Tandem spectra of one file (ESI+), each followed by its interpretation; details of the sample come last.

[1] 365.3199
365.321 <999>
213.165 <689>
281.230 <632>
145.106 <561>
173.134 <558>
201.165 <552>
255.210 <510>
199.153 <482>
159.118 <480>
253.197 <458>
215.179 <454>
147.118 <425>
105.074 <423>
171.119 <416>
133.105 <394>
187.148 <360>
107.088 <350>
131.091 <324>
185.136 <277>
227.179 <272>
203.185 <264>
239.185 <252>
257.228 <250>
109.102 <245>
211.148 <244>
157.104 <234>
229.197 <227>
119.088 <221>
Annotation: Best ion formula, uncertain: C27H41+. Retention 322 s.
Annotated peaks: 109.102 = C8H13+ | 147.118 = C11H15+ | 159.118 = C12H15+ | 171.119 = C13H15+ | 173.134 = C13H17+ | 187.148 = C14H19+ | 201.165 = C15H21+ | 211.148 = C16H19+ | 213.165 = C16H21+ | 215.179 = C16H23+ | 227.179 = C17H23+ | 229.197 = C17H25+ | 253.197 = C19H25+ | 255.210 = C19H27+ | 257.228 = C19H29+ | 281.230 = C21H29+ (loss of C6H12) | 365.321 = C27H41+ (precursor)

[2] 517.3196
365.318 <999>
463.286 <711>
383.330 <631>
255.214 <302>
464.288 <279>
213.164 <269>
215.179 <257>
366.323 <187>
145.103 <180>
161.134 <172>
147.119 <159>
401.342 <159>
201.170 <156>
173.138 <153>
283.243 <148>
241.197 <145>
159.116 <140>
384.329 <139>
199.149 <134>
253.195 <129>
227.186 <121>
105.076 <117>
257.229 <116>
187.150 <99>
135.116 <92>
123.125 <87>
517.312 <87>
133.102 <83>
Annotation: C27H49O7S+; most likely C27H48O7S as [M+H]+. No structure assigned. Class: Steroids and steroid derivatives. Retention 322 s.
Annotated peaks: 133.102 = C10H13+ | 135.116 = C10H15+ | 145.103 = C11H13+ | 147.119 = C11H15+ | 159.116 = C12H15+ | 161.134 = C12H17+ | 173.138 = C10H21S+ | 199.149 = C15H19+ | 201.170 = C12H25S+ | 213.164 = C16H21+ | 215.179 = C16H23+ | 227.186 = C14H27S+ | 241.197 = C18H25+ | 253.195 = C19H25+ | 283.243 = C21H31+ | 401.342 = C24H49O2S+ | 463.286 = C27H43O4S+ (loss of 3 H2O)

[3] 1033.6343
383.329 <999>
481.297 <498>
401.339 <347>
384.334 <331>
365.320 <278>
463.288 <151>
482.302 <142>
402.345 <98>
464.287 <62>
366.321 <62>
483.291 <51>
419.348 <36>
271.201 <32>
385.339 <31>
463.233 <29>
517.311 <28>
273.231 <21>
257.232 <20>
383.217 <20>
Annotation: Best ion formula, uncertain: C54H97O14S2+. Retention 325 s.
Annotated peaks: 365.320 = C27H41+ | 383.329 = C27H43O+ | 401.339 = C27H45O2+

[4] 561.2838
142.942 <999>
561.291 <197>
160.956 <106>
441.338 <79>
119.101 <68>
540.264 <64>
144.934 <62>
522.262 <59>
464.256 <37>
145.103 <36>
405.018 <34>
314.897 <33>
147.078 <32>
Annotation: Candidate ion formulas, none certain: C29H46NaO7S+ (68% of fragment height). Retention 327 s.

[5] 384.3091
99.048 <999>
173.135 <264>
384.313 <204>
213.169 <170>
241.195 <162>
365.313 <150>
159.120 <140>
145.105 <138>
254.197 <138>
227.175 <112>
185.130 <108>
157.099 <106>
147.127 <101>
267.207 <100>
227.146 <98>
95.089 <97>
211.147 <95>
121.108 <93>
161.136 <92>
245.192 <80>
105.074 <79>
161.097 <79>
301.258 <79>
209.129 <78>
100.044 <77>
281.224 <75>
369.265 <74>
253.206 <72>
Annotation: Best ion formula, uncertain: C22H42NO4+. A better scan would help confirm this. Much of the strong signal is not assigned to this ion. Retention 334 s.

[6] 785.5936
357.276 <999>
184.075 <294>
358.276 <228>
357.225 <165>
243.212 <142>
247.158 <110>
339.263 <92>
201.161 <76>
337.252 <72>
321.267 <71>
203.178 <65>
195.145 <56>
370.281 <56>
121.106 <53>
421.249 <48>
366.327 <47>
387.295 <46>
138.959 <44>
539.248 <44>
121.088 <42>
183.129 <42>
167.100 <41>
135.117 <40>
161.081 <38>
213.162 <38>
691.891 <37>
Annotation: Best ion formula, uncertain: C48H81O8+. Retention 335 s.

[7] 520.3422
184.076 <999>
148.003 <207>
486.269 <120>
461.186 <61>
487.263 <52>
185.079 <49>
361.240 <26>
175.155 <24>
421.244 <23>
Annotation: C26H51NO7P+; most likely C26H50NO7P as [M+H]+. No structure assigned. A better scan would help confirm this. Retention 341 s.

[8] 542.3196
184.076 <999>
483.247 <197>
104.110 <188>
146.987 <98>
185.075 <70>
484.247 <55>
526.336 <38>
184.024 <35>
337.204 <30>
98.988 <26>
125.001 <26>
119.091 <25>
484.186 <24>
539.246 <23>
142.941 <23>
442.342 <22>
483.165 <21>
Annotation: Best ion formula, uncertain: C26H50NNaO7P+. Retention 345 s.
Annotated peaks: 483.247 = C23H41NaO7P+ (loss of C3H9N)

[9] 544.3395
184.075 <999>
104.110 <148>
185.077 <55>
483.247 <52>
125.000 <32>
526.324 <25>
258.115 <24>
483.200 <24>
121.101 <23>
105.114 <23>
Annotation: Probably LPC 20:4, C28H50NO7P, as [M+H]+. Retention 346 s.

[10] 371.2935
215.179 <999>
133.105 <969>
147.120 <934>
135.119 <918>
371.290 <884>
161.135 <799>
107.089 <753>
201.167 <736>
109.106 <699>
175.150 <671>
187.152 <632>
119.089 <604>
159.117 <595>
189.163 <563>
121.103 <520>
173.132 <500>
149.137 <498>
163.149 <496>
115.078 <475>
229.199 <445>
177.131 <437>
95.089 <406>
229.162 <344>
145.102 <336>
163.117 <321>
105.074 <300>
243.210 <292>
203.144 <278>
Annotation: Small ions: 145.102 C11H13+, 121.103 C9H13+. Retention 349 s.

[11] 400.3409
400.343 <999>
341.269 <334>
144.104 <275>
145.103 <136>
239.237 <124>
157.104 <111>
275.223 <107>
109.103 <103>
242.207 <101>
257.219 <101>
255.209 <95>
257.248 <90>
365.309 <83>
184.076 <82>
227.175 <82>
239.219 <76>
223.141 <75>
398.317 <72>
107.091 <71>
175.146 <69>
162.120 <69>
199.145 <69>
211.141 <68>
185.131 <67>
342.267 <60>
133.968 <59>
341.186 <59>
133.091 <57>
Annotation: Ion formula C23H46NO4+; adduct and structure open. Retention 354 s.

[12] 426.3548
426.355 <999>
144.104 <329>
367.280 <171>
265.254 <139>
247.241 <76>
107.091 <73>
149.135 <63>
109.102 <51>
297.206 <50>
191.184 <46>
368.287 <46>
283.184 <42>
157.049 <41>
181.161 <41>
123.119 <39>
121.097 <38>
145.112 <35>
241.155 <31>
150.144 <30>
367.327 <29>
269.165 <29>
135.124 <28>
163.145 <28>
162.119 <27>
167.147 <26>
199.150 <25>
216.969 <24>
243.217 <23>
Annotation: Best ion formula, uncertain: C25H48NO4+. Retention 360 s.

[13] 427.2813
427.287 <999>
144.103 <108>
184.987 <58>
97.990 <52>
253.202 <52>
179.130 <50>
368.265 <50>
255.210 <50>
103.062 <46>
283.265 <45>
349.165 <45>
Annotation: Best ion formula, uncertain: C25H40NaO4+. This ion alone may not settle the call. Retention 366 s.

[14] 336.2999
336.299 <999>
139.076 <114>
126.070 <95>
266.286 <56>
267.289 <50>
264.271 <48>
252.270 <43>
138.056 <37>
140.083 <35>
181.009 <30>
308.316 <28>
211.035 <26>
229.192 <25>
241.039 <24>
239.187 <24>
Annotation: Best ion formula, uncertain: C20H38N3O+. A better scan would help confirm this. Retention 370 s.

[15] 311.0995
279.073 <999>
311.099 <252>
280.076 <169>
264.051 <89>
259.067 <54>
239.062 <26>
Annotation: [M+H]+ of C15H13F3N2O2; best candidate, uncertain: COC(=O)c1cccnc1Nc1cccc(C(F)(F)F)c1C. Retention 375 s.
Possible structures for C15H13F3N2O2 [M+H]+ (probability): COC(=O)c1cccnc1Nc1cccc(C(F)(F)F)c1C (0.70) | not listed (0.30)
Annotated peaks: 279.073 = C14H10F3N2O+ (loss of CH4O) | 311.099 = C15H14F3N2O2+ (precursor)

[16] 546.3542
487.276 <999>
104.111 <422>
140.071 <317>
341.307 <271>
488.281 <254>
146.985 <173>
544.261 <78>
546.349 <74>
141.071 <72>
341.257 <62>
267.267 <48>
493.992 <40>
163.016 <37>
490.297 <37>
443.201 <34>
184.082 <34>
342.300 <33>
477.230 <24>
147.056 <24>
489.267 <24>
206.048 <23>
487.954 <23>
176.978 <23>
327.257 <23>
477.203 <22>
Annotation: Tentatively the lipid LPC 18:0 (C26H54NO7P, [M+Na]+). Retention 385 s.
Annotated peaks: 140.071 = C7H10NO2+ | 146.985 = C4H4O4P+ | 267.267 = C18H35O+ | 341.307 = C21H41O3+ | 487.276 = C23H45NaO7P+ (loss of C3H9N)

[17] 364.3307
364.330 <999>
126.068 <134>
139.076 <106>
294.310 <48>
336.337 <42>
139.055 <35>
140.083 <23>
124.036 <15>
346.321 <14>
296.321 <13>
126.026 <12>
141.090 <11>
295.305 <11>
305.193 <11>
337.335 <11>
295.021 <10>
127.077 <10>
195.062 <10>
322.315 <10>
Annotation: Neutral losses: H2O to 346.321, CO to 336.337. Small ions: 127.077 C7H11O2+. Retention 396 s.

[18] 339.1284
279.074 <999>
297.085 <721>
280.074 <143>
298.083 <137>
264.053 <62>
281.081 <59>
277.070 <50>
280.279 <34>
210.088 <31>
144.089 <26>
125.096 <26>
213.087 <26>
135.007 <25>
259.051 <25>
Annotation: Best ion formula, uncertain: C17H18F3N2O2+. Retention 417 s.
Possible structures for C17H17F3N2O2 [M+H]+ (probability): Cc1c(Nc2ncccc2C(=O)OC(C)C)cccc1C(F)(F)F (0.24) | not listed (0.76)
Annotated peaks: 279.074 = C14H10F3N2O+ (loss of C3H8O) | 297.085 = C14H12F3N2O2+ (loss of C3H6)

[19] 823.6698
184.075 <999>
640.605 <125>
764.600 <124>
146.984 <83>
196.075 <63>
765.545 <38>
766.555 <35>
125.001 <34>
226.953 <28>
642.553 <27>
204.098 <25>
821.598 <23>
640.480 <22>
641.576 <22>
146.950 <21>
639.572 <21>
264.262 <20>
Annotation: Best ion formula, uncertain: C46H93N2NaO6P+. Retention 477 s.
Annotated peaks: 146.984 = C4H4O4P+ | 764.600 = C43H84NNaO6P+ (loss of C3H9N)

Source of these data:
Source given for the study: animalia
MS platform: maXis
Preparation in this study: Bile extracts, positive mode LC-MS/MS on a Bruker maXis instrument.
Material: bile
Method: positive mode LC-MS/MS, maXis
Data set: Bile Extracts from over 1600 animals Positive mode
Tags: Bile Acids, Animals, Bile Salts
